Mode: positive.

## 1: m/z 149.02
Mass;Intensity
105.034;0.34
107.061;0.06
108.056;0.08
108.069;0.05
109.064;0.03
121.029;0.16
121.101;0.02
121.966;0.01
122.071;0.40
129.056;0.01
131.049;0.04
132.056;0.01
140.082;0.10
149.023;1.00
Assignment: Not annotated. Observed at 10.2 min.

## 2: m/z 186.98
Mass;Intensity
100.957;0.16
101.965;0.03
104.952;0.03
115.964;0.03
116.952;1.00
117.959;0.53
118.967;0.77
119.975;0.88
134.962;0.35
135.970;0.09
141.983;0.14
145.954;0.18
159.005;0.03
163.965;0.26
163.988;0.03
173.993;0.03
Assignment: Likely inorganic or metal-containing ion. (p = 0.80). Observed at 10.2 min.

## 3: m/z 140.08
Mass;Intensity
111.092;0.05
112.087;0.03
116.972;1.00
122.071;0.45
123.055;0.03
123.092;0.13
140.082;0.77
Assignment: Unknown. Observed at 10.2 min.

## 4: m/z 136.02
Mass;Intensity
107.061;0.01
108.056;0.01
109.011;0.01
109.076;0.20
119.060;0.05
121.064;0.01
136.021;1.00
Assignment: Unknown. Observed at 10.2 min.

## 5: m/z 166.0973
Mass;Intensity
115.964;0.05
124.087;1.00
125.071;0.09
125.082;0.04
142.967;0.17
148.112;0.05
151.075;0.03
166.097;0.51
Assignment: Small ions: 125.071 C6H9N2O+. Observed at 10.2 min.

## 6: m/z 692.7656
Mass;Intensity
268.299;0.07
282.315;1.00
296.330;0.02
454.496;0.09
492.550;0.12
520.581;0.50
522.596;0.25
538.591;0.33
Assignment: Likely inorganic or metal-containing ion. This scan alone may not settle the call. (p = 0.66). Observed at 10.2 min.

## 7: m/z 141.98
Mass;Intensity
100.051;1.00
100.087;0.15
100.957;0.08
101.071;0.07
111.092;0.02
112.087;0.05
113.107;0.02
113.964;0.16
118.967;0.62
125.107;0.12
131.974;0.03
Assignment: No annotation. Observed at 10.2 min.

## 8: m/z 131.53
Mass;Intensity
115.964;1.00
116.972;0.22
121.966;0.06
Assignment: Likely inorganic or metal-containing ion. (p = 0.80). Observed at 10.2 min.

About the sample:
Listed for the study as a whole: Homo sapiens, Felis catus
MS platform: qExactive
Extract: 70% methanol swab extract
Method: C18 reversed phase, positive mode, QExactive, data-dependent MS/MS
Dataset: Fermentation Festival Samples GNPS
